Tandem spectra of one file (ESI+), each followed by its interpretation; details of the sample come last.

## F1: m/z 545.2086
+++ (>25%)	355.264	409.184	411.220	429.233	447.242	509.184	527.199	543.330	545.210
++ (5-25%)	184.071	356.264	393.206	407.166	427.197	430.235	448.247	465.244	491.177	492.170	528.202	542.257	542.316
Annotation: Precursor loses H2O to 527.199, HPO3 to 465.244. Elutes at 5.0 min.

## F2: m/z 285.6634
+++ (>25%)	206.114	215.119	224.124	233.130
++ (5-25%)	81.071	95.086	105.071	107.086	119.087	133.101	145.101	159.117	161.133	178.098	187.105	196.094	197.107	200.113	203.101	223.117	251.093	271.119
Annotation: No annotation. Elutes at 5.3 min.

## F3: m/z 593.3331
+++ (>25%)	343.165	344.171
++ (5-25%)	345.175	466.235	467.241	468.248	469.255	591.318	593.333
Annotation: C33H45N4O6+; most likely C33H44N4O6 as [M+H]+. No structure assigned. Class: Tetrapyrroles and derivatives. Elutes at 4.5 min.
Peaks: 343.165 C19H23N2O4+ | 468.248 C26H34N3O5+ | 593.333 C33H45N4O6+ (precursor)
Structure candidates for C33H44N4O6 [M+H]+, most likely first: CCC1=C(C)C(=O)NC1CC1=NC(=Cc2[nH]c(CC3NC(=O)C(CC)C3C)c(C)c2CCC(=O)O)C(CCC(=O)O)=C1C (in silico): 0.12 | CCC=C(C)C(Cc1[nH]c(C=C2N=C(CC3NC(=O)C(C)=C3CC)C(C)=C2CCC(=O)O)c(CCC(=O)O)c1C)NC=O: 0.04 | something else: 0.84

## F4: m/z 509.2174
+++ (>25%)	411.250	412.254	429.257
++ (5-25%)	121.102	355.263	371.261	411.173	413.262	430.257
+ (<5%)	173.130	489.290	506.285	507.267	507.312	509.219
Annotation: Tentative composition C24H38NaO8S+. Another ion of the same compound would help confirm this. Elutes at 4.9 min.
Peaks: 121.102 C9H13+ | 411.250 C24H36NaO4+ (loss of H2O4S) | 509.219 C24H38NaO8S+ (precursor)

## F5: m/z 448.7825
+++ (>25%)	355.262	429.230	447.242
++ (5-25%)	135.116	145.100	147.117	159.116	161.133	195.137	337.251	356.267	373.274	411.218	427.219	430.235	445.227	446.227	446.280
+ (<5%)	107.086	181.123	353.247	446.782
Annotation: Small ions: 161.133 C12H17+, 159.116 C12H15+, 147.117 C11H15+. Elutes at 5.3 min.

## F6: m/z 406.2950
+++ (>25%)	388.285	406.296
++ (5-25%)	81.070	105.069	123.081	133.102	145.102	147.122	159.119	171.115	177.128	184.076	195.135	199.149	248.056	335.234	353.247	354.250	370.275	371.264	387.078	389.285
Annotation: Ion formula C24H40NO4+; adduct and structure open. A better scan would help confirm this. Elutes at 4.5 min.
Peaks: 81.070 C6H9+ | 105.069 C8H9+ | 123.081 C8H11O+ | 145.102 C11H13+ | 177.128 C12H17O+ | 184.076 C12H10NO+ | 199.149 C15H19+ | 353.247 C24H33O2+ (loss of 2 H2O + NH3) | 370.275 C24H36NO2+ (loss of 2 H2O) | 388.285 C24H38NO3+ (loss of H2O) | 406.296 C24H40NO4+ (precursor)
Structure candidates for C24H39NO4 [M+H]+, most likely first: CC(CCC(=O)O)C1CCC2C3C(O)CC4CC(N)CCC4(C)C3CC(=O)C12C: 0.08 | CC(CCC(N)=O)C1CCC2C3C(O)CC4CC(O)C=CC4(C)C3CC(O)C12C: 0.04 | something else: 0.88

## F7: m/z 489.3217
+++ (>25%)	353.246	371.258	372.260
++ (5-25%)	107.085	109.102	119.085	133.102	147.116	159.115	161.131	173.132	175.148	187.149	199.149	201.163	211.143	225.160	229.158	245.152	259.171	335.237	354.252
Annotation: Small ions: 133.102 C10H13+, 107.085 C8H11+. Elutes at 4.9 min.

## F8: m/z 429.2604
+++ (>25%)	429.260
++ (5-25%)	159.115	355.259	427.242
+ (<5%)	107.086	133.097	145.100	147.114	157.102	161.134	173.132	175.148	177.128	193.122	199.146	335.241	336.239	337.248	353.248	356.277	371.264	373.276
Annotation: Ion formula C24H38NaO5+; adduct and structure open. A better scan would help confirm this. Elutes at 5.3 min.

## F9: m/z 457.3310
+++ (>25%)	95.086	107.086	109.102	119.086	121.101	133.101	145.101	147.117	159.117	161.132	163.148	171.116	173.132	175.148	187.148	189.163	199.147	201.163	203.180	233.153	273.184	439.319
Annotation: C29H45O4+; most likely C29H44O4 as [M+H]+. No structure assigned. Elutes at 5.6 min.
Peaks: 95.086 C7H11+ | 107.086 C8H11+ | 109.102 C8H13+ | 119.086 C9H11+ | 121.101 C9H13+ | 133.101 C10H13+ | 145.101 C11H13+ | 147.117 C11H15+ | 159.117 C12H15+ | 161.132 C12H17+ | 163.148 C12H19+ | 171.116 C13H15+ | 173.132 C13H17+ | 175.148 C13H19+ | 187.148 C14H19+ | 189.163 C14H21+ | 199.147 C15H19+ | 201.163 C15H21+ | 203.180 C15H23+ | 233.153 C15H21O2+ | 439.319 C29H43O3+ (loss of H2O)
Structure candidates for C29H44O4 [M+H]+, most likely first: 30-Norhederagenin, C=C1CCC2(C(=O)O)CCC3(C)C(=CCC4C5(C)CCC(O)C(C)(CO)C5CCC43C)C2C1: 0.18 | CC1CCCC2(C(=O)O)CCC3(C)C(=CCC4C5(C)CC(O)C(=O)C(C)(C)C5CCC43C)C12: 0.04 | something else: 0.78

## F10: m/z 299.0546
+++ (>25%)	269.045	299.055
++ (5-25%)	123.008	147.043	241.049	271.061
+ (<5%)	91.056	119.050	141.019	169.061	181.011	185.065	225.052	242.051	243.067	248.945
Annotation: C16H11O6+; most likely C16H10O6 as [M+H]+. No structure assigned. Class: Isoflavonoids. A better scan would help confirm this. Elutes at 5.4 min.
Peaks: 119.050 C8H7O+ | 241.049 C14H9O4+ (loss of C2H2O2) | 269.045 C15H9O5+ (loss of CH2O) | 271.061 C15H11O5+ (loss of CO) | 299.055 C16H11O6+ (precursor)
Structure candidates for C16H10O6 [M+H]+, most likely first: Irilone, O=c1c(-c2ccc(O)cc2)coc2cc3c(c(O)c12)OCO3: 0.20 | 5-hydroxypseudobaptigenin, O=c1c(-c2ccc3c(c2)OCO3)coc2cc(O)cc(O)c12: 0.10 | O=c1c(-c2cc3c(cc2O)OCO3)coc2cc(O)ccc12: 0.06 | 5'-hydroxy-pseudobaptigenin, O=c1c(-c2cc(O)c3c(c2)OCO3)coc2cc(O)ccc12: 0.06 | 3-(1,3-benzodioxol-5-yl)-6,7-dihydroxychromen-4-one, O=c1c(-c2ccc3c(c2)OCO3)coc2cc(O)c(O)cc12: 0.05 | something else: 0.53

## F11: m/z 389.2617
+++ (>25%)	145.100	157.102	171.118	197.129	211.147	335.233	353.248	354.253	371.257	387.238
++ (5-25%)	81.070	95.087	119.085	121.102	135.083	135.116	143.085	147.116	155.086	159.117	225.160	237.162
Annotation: Small ions: 159.117 C12H15+, 155.086 C12H11+, 143.085 C11H11+, 119.085 C9H11+, 81.070 C6H9+. Elutes at 4.6 min.

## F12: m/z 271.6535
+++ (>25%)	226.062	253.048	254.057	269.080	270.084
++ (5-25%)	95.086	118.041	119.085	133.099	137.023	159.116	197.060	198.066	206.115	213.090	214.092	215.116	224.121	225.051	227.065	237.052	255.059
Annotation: Unknown. Elutes at 5.1 min.

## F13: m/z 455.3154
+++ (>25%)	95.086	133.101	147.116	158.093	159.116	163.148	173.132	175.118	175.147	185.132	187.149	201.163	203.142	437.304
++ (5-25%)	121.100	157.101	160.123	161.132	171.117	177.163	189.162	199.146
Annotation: Tentative composition C29H43O4+. Elutes at 5.5 min.
Peaks: 95.086 C7H11+ | 133.101 C10H13+ | 147.116 C11H15+ | 157.101 C12H13+ | 159.116 C12H15+ | 161.132 C12H17+ | 163.148 C12H19+ | 171.117 C13H15+ | 173.132 C13H17+ | 175.147 C13H19+ | 177.163 C13H21+ | 185.132 C14H17+ | 201.163 C15H21+ | 437.304 C29H41O3+ (loss of H2O)

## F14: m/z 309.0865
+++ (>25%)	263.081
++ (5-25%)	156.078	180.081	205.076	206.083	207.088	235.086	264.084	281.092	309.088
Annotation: Likely Flazin, O=C(O)c1cc2c([nH]c3ccccc32)c(-c2ccc(CO)o2)n1 (C17H12N2O4, [M+H]+). Class: Harmala alkaloids. Elutes at 4.5 min.
Peaks: 180.081 C13H10N+ | 205.076 C14H9N2+ | 235.086 C15H11N2O+ (loss of C2H2O3) | 263.081 C16H11N2O2+ (loss of CH2O2) | 281.092 C16H13N2O3+ (loss of CO) | 309.088 C17H13N2O4+ (precursor)
Structure candidates for C17H12N2O4 [M+H]+, most likely first: Flazin, O=C(O)c1cc2c([nH]c3ccccc32)c(-c2ccc(CO)o2)n1: 0.81 | something else: 0.19

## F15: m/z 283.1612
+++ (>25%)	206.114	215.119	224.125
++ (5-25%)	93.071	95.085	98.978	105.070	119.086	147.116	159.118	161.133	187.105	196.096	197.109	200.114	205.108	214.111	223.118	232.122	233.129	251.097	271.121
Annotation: Small ions: 95.085 C7H11+. Elutes at 5.3 min.

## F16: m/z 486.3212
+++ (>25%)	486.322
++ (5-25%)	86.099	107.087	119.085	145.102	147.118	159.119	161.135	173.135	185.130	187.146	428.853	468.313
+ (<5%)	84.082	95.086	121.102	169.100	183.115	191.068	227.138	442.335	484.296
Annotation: Tentative composition C29H44NO5+. Elutes at 4.7 min.

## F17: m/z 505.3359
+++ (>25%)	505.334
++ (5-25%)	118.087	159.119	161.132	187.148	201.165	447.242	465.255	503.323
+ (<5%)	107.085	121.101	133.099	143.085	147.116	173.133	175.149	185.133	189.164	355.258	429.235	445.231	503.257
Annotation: Small ions: 173.133 C13H17+, 143.085 C11H11+, 121.101 C9H13+, 118.087 C5H12NO2+, 107.085 C8H11+. Elutes at 5.4 min.

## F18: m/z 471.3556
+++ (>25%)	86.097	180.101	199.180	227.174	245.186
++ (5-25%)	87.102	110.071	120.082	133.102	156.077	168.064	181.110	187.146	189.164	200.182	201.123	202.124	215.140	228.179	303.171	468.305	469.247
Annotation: C24H47N4O5+; most likely C24H46N4O5 as [M+H]+. No structure assigned. Elutes at 4.5 min.
Peaks: 86.097 C5H12N+ | 110.071 C5H8N3+ | 133.102 C10H13+ | 156.077 C6H10N3O2+ | 168.064 C6H8N4O2+• | 180.101 C10H14NO2+ | 189.164 C14H21+ | 199.180 C11H23N2O+ | 201.123 C9H17N2O3+ | 215.140 C10H19N2O3+ | 245.186 C12H25N2O3+

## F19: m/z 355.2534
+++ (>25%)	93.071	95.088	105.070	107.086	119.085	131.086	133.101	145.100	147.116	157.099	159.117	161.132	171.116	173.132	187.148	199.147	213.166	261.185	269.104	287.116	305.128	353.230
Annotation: Small ions: 133.101 C10H13+, 119.085 C9H11+, 107.086 C8H11+, 105.070 C8H9+. Elutes at 5.0 min.

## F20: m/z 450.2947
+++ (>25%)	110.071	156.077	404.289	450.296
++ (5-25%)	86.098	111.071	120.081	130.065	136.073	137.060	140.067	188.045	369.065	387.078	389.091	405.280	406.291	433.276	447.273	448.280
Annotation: C24H40N3O5+; most likely C24H39N3O5 as [M+H]+. No structure assigned. Elutes at 4.6 min.
Peaks: 110.071 C5H8N3+ | 120.081 C8H10N+ | 130.065 C9H8N+ | 137.060 C8H9O2+ | 156.077 C6H10N3O2+ | 188.045 C9H6N3O2+ | 404.289 C23H38N3O3+ (loss of CH2O2) | 450.296 C24H40N3O5+ (precursor)

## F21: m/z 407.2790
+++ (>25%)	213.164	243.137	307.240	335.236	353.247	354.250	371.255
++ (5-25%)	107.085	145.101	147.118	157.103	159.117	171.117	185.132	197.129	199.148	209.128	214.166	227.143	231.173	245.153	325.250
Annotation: Likely 3-alpha-7-beta-12-keto, CC(CCC(=O)O)C1CCC2C3C(O)CC4CC(O)CCC4(C)C3CC(=O)C12C (C24H38O5, [M+H]+). Elutes at 5.3 min.

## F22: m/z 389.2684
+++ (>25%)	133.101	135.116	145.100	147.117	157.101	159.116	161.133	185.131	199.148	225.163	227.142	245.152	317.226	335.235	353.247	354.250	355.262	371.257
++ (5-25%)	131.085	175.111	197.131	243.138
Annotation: Tentatively CC(CCC(=O)O)C1CCC2C3C(=O)C(O)C4CC(O)CCC4(C)C3CCC12C or a related isomer (C24H38O5, [M+H-H2O]+). Class: Steroids and steroid derivatives. Elutes at 5.3 min.
Peaks: 131.085 C10H11+ | 133.101 C10H13+ | 135.116 C10H15+ | 145.100 C11H13+ | 147.117 C11H15+ | 157.101 C12H13+ | 159.116 C12H15+ | 161.133 C12H17+ | 199.148 C15H19+ | 225.163 C17H21+ | 227.142 C16H19O+ | 243.138 C16H19O2+ | 317.226 C24H29+ (loss of H8O4) | 353.247 C24H33O2+ (loss of 2 H2O) | 371.257 C24H35O3+ (loss of H2O)
Structure candidates, most likely first: 3,12-Diketocholanic acid, CC(CCC(=O)O)C1CCC2C3CCC4CC(=O)CCC4(C)C3CC(=O)C12C as [M+H]+: 0.27 | CC(CCC(=O)O)C1CCC2C3C(=O)C(O)C4CC(O)CCC4(C)C3CCC12C as [M+H-H2O]+: 0.06 | 7-Ketodeoxycholic acid, CC(CCC(=O)O)C1CCC2C3C(=O)CC4CC(O)CCC4(C)C3CC(O)C12C as [M+H-H2O]+: 0.04 | 3,7-Diketocholanic acid, CC(CCC(=O)O)C1CCC2C3C(=O)CC4CC(=O)CCC4(C)C3CCC12C as [M+H]+: 0.03 | CC(CCC(=O)O)C1CCC2C3C(=O)CC4CC(O)CCC4(C)C3C(O)CC12C as [M+H-H2O]+: 0.03 | something else: 0.57

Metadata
Source: Mus musculus
MS platform: maXis
Preparation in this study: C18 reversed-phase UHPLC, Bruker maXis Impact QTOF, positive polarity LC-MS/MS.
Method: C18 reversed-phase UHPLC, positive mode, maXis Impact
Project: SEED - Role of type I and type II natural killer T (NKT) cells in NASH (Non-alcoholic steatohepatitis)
